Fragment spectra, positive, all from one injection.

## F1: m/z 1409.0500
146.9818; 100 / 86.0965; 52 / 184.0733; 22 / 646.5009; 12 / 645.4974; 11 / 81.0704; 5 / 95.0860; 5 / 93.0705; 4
Small ions: 95.0860 C7H11+, 86.0965 C5H12N+, 81.0704 C6H9+. Eluted at 6.1 min.

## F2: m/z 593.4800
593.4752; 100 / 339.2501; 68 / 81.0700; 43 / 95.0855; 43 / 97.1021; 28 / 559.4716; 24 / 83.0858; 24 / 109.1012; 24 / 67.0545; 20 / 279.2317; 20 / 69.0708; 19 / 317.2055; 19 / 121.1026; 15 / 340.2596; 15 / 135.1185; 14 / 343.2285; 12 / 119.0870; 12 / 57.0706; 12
Small ions: 109.1012 C8H13+, 97.1021 C7H13+, 95.0855 C7H11+, 83.0858 C6H11+, 81.0700 C6H9+, 69.0708 C5H9+, 67.0545 C5H7+, 57.0706 C4H9+. Eluted at 6.1 min.

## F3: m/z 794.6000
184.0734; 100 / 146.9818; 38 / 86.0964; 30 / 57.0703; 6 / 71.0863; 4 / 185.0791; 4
Likely formula C46H84NO7P ([M+H]+, ion C46H85NO7P+). A better scan would help confirm this. (p = 0.76). Eluted at 6.8 min.

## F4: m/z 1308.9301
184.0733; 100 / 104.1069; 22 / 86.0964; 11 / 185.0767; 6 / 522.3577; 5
Small ions: 104.1069 C5H14NO+, 86.0964 C5H12N+. Possible markers: 104.1069 (choline). Eluted at 5.2 min.

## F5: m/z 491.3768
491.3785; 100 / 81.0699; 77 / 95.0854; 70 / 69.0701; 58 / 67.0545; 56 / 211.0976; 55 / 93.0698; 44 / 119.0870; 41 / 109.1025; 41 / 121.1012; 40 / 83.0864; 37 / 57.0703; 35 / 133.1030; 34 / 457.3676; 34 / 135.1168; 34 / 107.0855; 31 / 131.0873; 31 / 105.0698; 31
Small ions: 121.1012 C9H13+, 95.0854 C7H11+, 93.0698 C7H9+, 83.0864 C6H11+, 81.0699 C6H9+, 69.0701 C5H9+, 67.0545 C5H7+, 57.0703 C4H9+. Eluted at 5.5 min.

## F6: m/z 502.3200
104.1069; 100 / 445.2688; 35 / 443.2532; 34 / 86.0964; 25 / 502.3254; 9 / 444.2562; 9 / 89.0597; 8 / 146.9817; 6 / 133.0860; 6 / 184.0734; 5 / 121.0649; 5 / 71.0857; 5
Small ions: 104.1069 C5H14NO+, 89.0597 C4H9O2+, 86.0964 C5H12N+. Possible markers: 104.1069 (choline). Eluted at 5.2 min.

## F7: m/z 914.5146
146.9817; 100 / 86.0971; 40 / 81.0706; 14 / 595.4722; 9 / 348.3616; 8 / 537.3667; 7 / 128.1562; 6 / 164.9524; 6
Small ions: 86.0971 C5H12N+, 81.0706 C6H9+. Possible markers: 86.0971 (leucine or isoleucine immonium). Eluted at 7.0 min.

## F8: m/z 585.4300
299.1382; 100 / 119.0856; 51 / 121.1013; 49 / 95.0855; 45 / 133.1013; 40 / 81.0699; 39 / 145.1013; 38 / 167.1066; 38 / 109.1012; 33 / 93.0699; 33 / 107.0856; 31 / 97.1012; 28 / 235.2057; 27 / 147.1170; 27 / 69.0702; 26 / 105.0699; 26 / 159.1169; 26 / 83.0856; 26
The ion is C40H57O3+. Likely class: Prenol lipids. (p = 1.00). Eluted at 5.8 min.

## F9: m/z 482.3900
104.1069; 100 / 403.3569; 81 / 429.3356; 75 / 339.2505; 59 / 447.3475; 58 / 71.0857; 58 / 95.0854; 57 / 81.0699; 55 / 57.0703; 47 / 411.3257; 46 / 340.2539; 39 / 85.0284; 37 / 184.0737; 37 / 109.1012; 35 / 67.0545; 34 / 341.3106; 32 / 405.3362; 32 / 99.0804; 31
Small ions: 109.1012 C8H13+, 104.1069 C5H14NO+, 95.0854 C7H11+, 85.0284 C4H5O2+, 81.0699 C6H9+, 71.0857 C5H11+, 67.0545 C5H7+, 57.0703 C4H9+. Possible markers: 104.1069 (choline). Eluted at 5.5 min.

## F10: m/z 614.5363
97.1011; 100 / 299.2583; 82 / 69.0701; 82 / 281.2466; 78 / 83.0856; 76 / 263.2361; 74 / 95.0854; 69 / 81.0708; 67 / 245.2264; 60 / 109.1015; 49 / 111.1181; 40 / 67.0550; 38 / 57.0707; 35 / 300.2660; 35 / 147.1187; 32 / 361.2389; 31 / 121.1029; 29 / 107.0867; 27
Assigned ions: 299.2583 C18H35O3+, 97.1011 C7H13+. Tentative composition C36H72NO6+. (p = 0.62). Eluted at 6.1 min.

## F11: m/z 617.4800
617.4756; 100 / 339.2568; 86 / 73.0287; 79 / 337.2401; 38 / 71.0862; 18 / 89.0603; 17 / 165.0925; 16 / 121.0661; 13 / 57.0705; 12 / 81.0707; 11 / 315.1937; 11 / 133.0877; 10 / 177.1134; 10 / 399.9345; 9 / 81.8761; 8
Small ions: 89.0603 C4H9O2+, 81.0707 C6H9+, 73.0287 C3H5O2+, 71.0862 C5H11+, 57.0705 C4H9+. Possible markers: 89.0603 (polyethylene glycol unit). Eluted at 6.2 min.

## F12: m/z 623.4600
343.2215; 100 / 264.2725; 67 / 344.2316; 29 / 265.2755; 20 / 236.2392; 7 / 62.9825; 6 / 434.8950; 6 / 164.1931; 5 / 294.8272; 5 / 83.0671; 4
Tentative composition C38H64NaO5+. This ion alone may not settle the call. Eluted at 6.5 min.

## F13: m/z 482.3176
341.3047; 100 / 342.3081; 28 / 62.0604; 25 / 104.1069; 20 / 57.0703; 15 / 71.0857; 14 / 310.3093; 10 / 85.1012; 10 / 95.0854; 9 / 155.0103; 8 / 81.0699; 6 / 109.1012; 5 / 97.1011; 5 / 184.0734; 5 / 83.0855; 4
Small ions: 109.1012 C8H13+, 104.1069 C5H14NO+, 95.0854 C7H11+, 85.1012 C6H13+, 81.0699 C6H9+, 71.0857 C5H11+, 62.0604 C2H8NO+, 57.0703 C4H9+. Possible markers: 104.1069 (choline). Eluted at 5.3 min.

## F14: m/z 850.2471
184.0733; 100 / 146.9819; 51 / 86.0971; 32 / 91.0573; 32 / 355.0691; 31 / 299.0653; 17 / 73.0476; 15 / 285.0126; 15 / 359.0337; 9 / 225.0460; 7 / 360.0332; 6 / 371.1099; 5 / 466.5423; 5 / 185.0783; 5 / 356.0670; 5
Likely siloxane background ion. (p = 0.95). Eluted at 6.4 min.

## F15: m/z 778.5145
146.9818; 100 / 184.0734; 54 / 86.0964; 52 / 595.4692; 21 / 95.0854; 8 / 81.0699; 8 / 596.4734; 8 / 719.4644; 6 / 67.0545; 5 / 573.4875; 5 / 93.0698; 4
Small ions: 95.0854 C7H11+, 86.0964 C5H12N+, 81.0699 C6H9+, 67.0545 C5H7+. Eluted at 7.2 min.

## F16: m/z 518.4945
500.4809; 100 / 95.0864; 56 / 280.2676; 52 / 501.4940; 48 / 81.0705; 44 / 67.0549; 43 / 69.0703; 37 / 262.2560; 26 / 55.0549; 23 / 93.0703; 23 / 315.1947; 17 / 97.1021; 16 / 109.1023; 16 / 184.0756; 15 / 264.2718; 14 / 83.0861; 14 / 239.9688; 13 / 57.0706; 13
Small ions: 97.1021 C7H13+, 95.0864 C7H11+, 93.0703 C7H9+, 83.0861 C6H11+, 81.0705 C6H9+, 69.0703 C5H9+, 67.0549 C5H7+, 55.0549 C4H7+. Eluted at 7.1 min.

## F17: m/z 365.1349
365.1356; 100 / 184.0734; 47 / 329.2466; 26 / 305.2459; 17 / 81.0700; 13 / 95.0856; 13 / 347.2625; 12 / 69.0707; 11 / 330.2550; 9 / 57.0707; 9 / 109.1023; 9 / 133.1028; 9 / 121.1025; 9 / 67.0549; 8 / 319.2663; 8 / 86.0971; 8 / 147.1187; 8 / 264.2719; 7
Small ions: 95.0856 C7H11+, 86.0971 C5H12N+, 81.0700 C6H9+, 69.0707 C5H9+, 67.0549 C5H7+, 57.0707 C4H9+. Eluted at 5.3 min.

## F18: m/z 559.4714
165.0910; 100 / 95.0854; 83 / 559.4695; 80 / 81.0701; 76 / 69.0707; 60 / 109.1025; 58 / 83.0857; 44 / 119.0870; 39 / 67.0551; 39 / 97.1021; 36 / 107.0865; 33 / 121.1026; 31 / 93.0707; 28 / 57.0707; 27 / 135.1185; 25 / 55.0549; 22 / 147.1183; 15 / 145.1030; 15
Tentative composition C36H63O4+. (p = 0.82). Eluted at 5.9 min.

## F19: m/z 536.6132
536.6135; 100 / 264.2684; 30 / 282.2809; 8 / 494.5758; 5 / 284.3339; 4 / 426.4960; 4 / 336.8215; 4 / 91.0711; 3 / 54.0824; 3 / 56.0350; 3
Tentative composition C37H78N+. Eluted at 7.1 min.

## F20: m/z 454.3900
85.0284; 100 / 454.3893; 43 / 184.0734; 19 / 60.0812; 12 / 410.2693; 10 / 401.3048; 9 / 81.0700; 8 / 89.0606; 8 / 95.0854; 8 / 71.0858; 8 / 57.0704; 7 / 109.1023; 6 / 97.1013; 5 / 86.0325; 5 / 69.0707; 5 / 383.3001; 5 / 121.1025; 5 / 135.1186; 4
Fragment formulas: 85.0284 C4H5O2+, 60.0812 C3H10N+. Tentative composition C27H52NO4+. Likely class: Fatty Acyls. (p = 0.88). Eluted at 5.3 min.

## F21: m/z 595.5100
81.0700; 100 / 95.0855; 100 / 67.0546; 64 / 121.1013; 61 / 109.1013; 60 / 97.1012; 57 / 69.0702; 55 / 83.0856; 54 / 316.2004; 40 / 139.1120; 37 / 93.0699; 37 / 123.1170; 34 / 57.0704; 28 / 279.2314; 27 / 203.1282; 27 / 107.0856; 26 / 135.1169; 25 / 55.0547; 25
Small ions: 121.1013 C9H13+, 109.1013 C8H13+, 97.1012 C7H13+, 95.0855 C7H11+, 83.0856 C6H11+, 81.0700 C6H9+, 69.0702 C5H9+, 67.0546 C5H7+. Ranked ion formulas (unconfirmed): C40H67O3+, score 0.39. Eluted at 5.8 min.

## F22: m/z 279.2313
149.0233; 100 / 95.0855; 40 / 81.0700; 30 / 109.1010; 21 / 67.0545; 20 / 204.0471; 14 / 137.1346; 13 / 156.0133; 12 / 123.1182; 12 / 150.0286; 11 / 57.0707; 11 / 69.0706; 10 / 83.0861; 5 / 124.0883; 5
The ion is C18H31O2+. Eluted at 6.2 min.

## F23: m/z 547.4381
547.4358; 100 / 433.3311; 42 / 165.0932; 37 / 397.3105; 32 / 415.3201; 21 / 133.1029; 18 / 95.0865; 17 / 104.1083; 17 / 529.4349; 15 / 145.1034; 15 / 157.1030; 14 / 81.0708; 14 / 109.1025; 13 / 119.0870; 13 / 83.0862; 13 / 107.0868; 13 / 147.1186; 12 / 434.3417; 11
Small ions: 95.0865 C7H11+, 83.0862 C6H11+, 81.0708 C6H9+. Eluted at 5.8 min.

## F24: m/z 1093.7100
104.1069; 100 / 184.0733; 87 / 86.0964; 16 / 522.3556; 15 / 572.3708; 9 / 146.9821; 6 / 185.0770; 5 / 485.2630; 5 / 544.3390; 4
Likely the lipid LPC 19:1 (C27H54NO7P, [2M+Na]+). This ion alone may not settle the call. (p = 0.85). Eluted at 5.2 min.

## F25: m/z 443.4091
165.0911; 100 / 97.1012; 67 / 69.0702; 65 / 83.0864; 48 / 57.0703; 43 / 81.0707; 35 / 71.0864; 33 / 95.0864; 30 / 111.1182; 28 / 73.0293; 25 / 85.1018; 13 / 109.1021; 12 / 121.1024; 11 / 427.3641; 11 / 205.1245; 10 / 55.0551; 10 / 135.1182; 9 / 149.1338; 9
Fragments: 97.1012 C7H13+, 83.0864 C6H11+, 69.0702 C5H9+, 57.0703 C4H9+. Likely formula C27H54O4 ([M+H]+, ion C27H55O4+). Likely class: Fatty Acyls. (p = 0.88). Eluted at 5.8 min.
Ranked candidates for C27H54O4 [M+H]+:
  2,27-dihydroxyheptacosanoic acid, O=C(O)C(O)CCCCCCCCCCCCCCCCCCCCCCCCCO (8%)
  17,20-dihydroxyheptacosanoic acid, CCCCCCCC(O)CCC(O)CCCCCCCCCCCCCCCC(=O)O (3%)
  14,17-dihydroxyheptacosanoic acid, CCCCCCCCCCC(O)CCC(O)CCCCCCCCCCCCC(=O)O (3%)
  something else (86%)

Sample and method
Sample origin: Homo sapiens
Mass spectrometer: Q Exactive
Preparation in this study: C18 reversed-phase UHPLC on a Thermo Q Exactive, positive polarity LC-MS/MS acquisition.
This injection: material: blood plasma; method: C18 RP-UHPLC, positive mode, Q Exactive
Data set: ONR HumanStudy
